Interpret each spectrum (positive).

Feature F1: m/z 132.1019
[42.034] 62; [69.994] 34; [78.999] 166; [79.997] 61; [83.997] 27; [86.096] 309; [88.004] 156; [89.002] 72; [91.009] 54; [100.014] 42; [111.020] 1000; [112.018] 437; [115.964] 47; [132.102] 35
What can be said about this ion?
Composition C6H14NO2+; not identified further. Some main peaks are unassigned, so the spectrum may be mixed. The spectrum may be mixed. Eluted at 399 s. Collision energy 30.

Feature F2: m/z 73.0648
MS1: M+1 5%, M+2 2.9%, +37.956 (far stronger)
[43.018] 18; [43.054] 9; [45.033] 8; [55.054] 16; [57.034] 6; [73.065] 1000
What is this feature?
[M+H]+ of C4H8O; best candidate, uncertain: Butanone, CCC(C)=O. Likely class: Organooxygen compounds. Eluted at 400 s. Collision energy 30.
Structure candidates for C4H8O [M+H]+, most likely first: Butanone, CCC(C)=O 0.55; 2-methylpropanal, CC(C)C=O 0.10; Butanal, CCCC=O 0.05; 2,3-Epoxybutane, CC1OC1C 0.04; other 0.26
Annotated peaks: m/z 73.065 precursor; m/z 57.034 C3H5O+ (CH4 lost); m/z 55.054 C4H7+ (H2O lost); m/z 45.033 C2H5O+ (C2H4 lost); m/z 43.054 C3H7+ (CH2O lost); m/z 43.018 C2H3O+ (C2H6 lost)

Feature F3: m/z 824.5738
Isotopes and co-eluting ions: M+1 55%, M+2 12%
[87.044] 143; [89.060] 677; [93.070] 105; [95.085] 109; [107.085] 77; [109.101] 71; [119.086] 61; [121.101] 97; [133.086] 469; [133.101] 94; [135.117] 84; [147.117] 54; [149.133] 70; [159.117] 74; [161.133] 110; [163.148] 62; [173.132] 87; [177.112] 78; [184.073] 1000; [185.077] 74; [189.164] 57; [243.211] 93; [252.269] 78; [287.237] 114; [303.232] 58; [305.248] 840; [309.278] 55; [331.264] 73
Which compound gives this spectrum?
By mass alone: 173.132 C13H17+, 161.133 C12H17+, 159.117 C12H15+, 147.117 C11H15+, 135.117 C10H15+, 133.101 C10H13+, 133.086 C6H13O3+, 121.101 C9H13+, 119.086 C9H11+, 109.101 C8H13+, 107.085 C8H11+, 95.085 C7H11+, 93.070 C7H9+, 89.060 C4H9O2+, 87.044 C4H7O2+. Eluted at 403 s. Collision energy 30.

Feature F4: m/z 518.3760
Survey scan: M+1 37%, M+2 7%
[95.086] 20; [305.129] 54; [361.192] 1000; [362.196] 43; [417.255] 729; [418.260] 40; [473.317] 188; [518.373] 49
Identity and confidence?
Losses from the precursor: C2H7N to 473.317. Candidate ion formulas, none certain: C31H53NO3P+ (74% of fragment height). The first would be C31H52NO3P as [M+H]+. Assuming C31H53NO3P+: fragment formulas: 473.317 C29H46O3P+, 417.255 C25H38O3P+, 361.192 C21H30O3P+. Eluted at 401 s. Collision energy 30.

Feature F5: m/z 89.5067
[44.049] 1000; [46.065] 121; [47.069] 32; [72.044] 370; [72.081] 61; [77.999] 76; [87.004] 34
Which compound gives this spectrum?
No confident match or formula. The spectrum may be mixed. Eluted at 397 s. Collision energy 30.

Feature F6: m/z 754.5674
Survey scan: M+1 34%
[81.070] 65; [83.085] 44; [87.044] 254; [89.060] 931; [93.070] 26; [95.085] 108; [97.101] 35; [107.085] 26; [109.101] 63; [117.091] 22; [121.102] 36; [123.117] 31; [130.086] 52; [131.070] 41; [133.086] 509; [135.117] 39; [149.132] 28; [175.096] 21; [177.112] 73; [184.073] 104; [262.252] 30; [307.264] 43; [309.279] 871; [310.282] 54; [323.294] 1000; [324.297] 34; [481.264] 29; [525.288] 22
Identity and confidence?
Candidate ion formulas, none certain: C39H80NO12+ (91% of fragment height). Assuming C39H80NO12+: fragments: 323.294 C21H39O2+, 309.279 C20H37O2+, 307.264 C20H35O2+, 177.112 C8H17O4+, 133.086 C6H13O3+, 131.070 C6H11O3+, 109.101 C8H13+, 95.085 C7H11+, 89.060 C4H9O2+, 87.044 C4H7O2+, 83.085 C6H11+, 81.070 C6H9+. Eluted at 399 s. Collision energy 30.

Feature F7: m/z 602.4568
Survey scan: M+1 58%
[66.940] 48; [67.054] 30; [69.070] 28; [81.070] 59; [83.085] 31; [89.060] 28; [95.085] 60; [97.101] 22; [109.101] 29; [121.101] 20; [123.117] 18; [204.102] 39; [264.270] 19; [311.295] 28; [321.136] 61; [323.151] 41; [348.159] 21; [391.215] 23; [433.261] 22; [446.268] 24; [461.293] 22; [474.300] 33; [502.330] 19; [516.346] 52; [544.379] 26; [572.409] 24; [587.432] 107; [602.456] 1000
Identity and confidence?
By mass alone: 123.117 C9H15+, 121.101 C9H13+, 109.101 C8H13+, 97.101 C7H13+, 95.085 C7H11+, 89.060 C4H9O2+, 83.085 C6H11+, 81.070 C6H9+, 69.070 C5H9+, 67.054 C5H7+. Eluted at 400 s. Collision energy 30.

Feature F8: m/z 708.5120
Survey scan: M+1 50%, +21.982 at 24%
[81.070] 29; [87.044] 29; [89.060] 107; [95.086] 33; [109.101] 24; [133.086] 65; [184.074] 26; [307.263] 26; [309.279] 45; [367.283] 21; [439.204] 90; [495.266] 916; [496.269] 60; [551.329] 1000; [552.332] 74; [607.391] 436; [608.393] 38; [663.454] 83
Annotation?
By mass alone: 133.086 C6H13O3+, 89.060 C4H9O2+. Candidate ion formulas, none certain: C44H71NO4P+ (86% of fragment height). Eluted at 401 s. Collision energy 30.

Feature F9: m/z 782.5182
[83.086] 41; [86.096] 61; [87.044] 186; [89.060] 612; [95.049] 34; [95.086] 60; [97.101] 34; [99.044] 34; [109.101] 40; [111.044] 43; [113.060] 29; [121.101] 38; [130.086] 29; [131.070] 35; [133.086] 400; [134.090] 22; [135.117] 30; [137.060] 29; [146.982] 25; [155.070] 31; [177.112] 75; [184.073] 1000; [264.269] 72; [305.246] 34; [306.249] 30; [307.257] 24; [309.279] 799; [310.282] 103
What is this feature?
By mass alone: 133.086 C6H13O3+, 95.086 C7H11+, 89.060 C4H9O2+, 87.044 C4H7O2+, 86.096 C5H12N+. The spectrum may be mixed. Eluted at 404 s. Collision energy 30.

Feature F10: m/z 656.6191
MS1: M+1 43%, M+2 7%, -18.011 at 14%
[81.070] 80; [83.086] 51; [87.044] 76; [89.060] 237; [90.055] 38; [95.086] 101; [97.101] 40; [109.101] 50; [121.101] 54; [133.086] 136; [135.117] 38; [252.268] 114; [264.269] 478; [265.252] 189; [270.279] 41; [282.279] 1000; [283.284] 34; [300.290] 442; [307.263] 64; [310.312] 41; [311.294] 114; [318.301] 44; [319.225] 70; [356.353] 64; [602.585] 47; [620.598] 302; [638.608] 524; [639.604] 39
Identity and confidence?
Tentatively the lipid Cer 40:0;O4 (C40H81NO5, [M+H]+). Eluted at 396 s. Collision energy 30.
Annotated peaks: m/z 638.608 C40H80NO4+ (H2O lost); m/z 620.598 C40H78NO3+ (2 H2O lost); m/z 356.353 C22H46NO2+; m/z 311.294 C20H39O2+; m/z 307.263 C20H35O2+; m/z 300.290 C18H38NO2+; m/z 282.279 C18H36NO+; m/z 270.279 C17H36NO+; m/z 265.252 C18H33O+; m/z 264.269 C18H34N+; m/z 252.268 C17H34N+; m/z 121.101 C9H13+; m/z 109.101 C8H13+; m/z 95.086 C7H11+; m/z 87.044 C4H7O2+; m/z 83.086 C6H11+; m/z 81.070 C6H9+

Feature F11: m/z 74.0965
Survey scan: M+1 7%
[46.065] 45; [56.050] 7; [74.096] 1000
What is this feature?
Composition C4H12N+; not identified further. Likely class: Organonitrogen compounds. Eluted at 397 s. Collision energy 30.
Annotated peaks: m/z 74.096 precursor; m/z 46.065 C2H8N+ (C2H4 lost)

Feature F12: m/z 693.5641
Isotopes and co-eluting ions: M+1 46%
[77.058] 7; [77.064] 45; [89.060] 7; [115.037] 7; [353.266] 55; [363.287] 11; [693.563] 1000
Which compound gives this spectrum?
Tentative composition C40H78NaO7+. Eluted at 398 s. Collision energy 30.
Annotated peaks: m/z 693.563 precursor; m/z 363.287 C21H40NaO3+; m/z 353.266 C19H38NaO4+; m/z 115.037 C3H8NaO3+

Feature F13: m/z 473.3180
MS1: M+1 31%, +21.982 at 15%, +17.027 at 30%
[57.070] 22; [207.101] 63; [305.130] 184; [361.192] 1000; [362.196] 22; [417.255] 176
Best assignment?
Tentative composition C29H46O3P+. Likely class: Benzene and substituted derivatives. Eluted at 405 s. Collision energy 30.
Structure candidates for C29H45O3P [M+H]+, most likely first: CC(C)(C)c1ccc(OP(C)(=O)Oc2ccc(C(C)(C)C)cc2C(C)(C)C)c(C(C)(C)C)c1 0.30; bis(2,4-ditert-butylphenyl) methyl phosphite, COP(Oc1ccc(C(C)(C)C)cc1C(C)(C)C)Oc1ccc(C(C)(C)C)cc1C(C)(C)C 0.11; Cc1cc(C(C)(C)C)c(OP(O)Oc2ccc(C(C)(C)C)cc2C(C)(C)C)c(C(C)(C)C)c1 0.04; Cc1cc(C(C)(C)C)cc(C(C)(C)C)c1OP(O)Oc1ccc(C(C)(C)C)cc1C(C)(C)C 0.03; other 0.52
Annotated peaks: m/z 417.255 C25H38O3P+ (C4H8 lost); m/z 361.192 C21H30O3P+; m/z 305.130 C17H22O3P+

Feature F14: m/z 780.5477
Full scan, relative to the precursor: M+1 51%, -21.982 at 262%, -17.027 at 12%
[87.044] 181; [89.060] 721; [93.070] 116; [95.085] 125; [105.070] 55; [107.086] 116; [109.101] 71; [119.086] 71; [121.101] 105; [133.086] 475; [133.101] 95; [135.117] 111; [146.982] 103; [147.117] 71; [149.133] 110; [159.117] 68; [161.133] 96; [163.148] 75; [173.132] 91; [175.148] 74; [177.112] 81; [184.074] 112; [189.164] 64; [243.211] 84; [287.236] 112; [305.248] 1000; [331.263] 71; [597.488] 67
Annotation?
By mass alone: 173.132 C13H17+, 163.148 C12H19+, 161.133 C12H17+, 159.117 C12H15+, 149.133 C11H17+, 147.117 C11H15+, 135.117 C10H15+, 133.101 C10H13+, 133.086 C6H13O3+, 121.101 C9H13+, 119.086 C9H11+, 109.101 C8H13+, 107.086 C8H11+, 105.070 C8H9+, 95.085 C7H11+, 93.070 C7H9+, 89.060 C4H9O2+, 87.044 C4H7O2+. Eluted at 403 s. Collision energy 30.

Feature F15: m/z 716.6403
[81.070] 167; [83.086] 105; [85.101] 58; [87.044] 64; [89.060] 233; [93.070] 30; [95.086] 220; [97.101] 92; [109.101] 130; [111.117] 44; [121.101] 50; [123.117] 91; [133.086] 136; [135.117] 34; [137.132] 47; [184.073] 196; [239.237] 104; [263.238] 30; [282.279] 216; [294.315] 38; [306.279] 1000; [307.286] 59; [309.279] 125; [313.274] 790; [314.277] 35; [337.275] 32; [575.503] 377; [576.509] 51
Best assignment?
Tentative composition C42H86NO7+. This spectrum alone may not be enough to confirm it. The spectrum may be mixed. Eluted at 395 s. Collision energy 30.
Annotated peaks: m/z 313.274 C19H37O3+; m/z 309.279 C20H37O2+; m/z 306.279 C20H36NO+; m/z 282.279 C18H36NO+; m/z 239.237 C16H31O+; m/z 184.073 C9H12O4+•; m/z 137.132 C10H17+; m/z 123.117 C9H15+; m/z 121.101 C9H13+; m/z 111.117 C8H15+; m/z 109.101 C8H13+; m/z 97.101 C7H13+; m/z 95.086 C7H11+; m/z 87.044 C4H7O2+; m/z 85.101 C6H13+; m/z 83.086 C6H11+; m/z 81.070 C6H9+

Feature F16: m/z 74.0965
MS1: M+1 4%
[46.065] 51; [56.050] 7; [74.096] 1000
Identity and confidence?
Composition C4H12N+; not identified further. Likely class: Organonitrogen compounds. Eluted at 401 s. Collision energy 30.
Annotated peaks: m/z 74.096 precursor; m/z 46.065 C2H8N+ (C2H4 lost)

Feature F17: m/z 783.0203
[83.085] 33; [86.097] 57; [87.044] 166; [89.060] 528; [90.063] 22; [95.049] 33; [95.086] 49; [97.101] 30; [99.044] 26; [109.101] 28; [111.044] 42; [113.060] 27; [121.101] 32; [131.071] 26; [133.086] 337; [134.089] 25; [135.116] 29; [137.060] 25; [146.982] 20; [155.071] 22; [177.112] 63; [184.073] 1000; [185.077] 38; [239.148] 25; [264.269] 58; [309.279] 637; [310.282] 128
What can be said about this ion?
By mass alone: 133.086 C6H13O3+, 89.060 C4H9O2+, 87.044 C4H7O2+, 86.097 C5H12N+. The spectrum may be mixed. Eluted at 403 s. Collision energy 30.

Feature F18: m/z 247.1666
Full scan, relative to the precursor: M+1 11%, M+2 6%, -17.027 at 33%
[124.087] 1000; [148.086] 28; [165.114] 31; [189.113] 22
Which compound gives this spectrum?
Tentative composition C12H19N6+. Eluted at 404 s. Collision energy 30.
Annotated peaks: m/z 124.087 C6H10N3+

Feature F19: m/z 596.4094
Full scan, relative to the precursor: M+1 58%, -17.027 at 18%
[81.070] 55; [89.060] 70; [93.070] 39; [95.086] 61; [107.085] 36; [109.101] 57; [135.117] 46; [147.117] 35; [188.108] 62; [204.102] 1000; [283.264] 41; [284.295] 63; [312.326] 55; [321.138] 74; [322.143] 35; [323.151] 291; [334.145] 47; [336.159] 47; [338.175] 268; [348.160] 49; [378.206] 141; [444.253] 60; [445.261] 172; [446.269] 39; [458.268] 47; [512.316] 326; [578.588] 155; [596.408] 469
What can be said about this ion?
Candidate ion formulas, none certain: C40H54NO3+ (87% of fragment height). Assuming C40H54NO3+: fragments: 512.316 C34H42NO3+, 458.268 C30H36NO3+, 444.253 C29H34NO3+, 378.206 C24H28NO3+, 348.160 C22H22NO3+, 338.175 C21H24NO3+, 336.159 C21H22NO3+, 334.145 C21H20NO3+, 312.326 C20H42NO+, 284.295 C18H38NO+, 283.264 C18H35O2+, 204.102 C12H14NO2+, 188.108 C12H14NO+, 135.117 C10H15+, 109.101 C8H13+, 95.086 C7H11+, 81.070 C6H9+. Eluted at 401 s. Collision energy 30.

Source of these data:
Sample origin: Lacticaseibacillus casei
Mass spectrometer: Thermo Orbitrap Exploris 120
Time: 2 hours
Material: bacterial cells
Method: positive ion mode, reversed phase
Treatment: hydrogen peroxide oxidative stress
Medium: MRS
Genotype: wild type
Dose: 1.5 mM
Project: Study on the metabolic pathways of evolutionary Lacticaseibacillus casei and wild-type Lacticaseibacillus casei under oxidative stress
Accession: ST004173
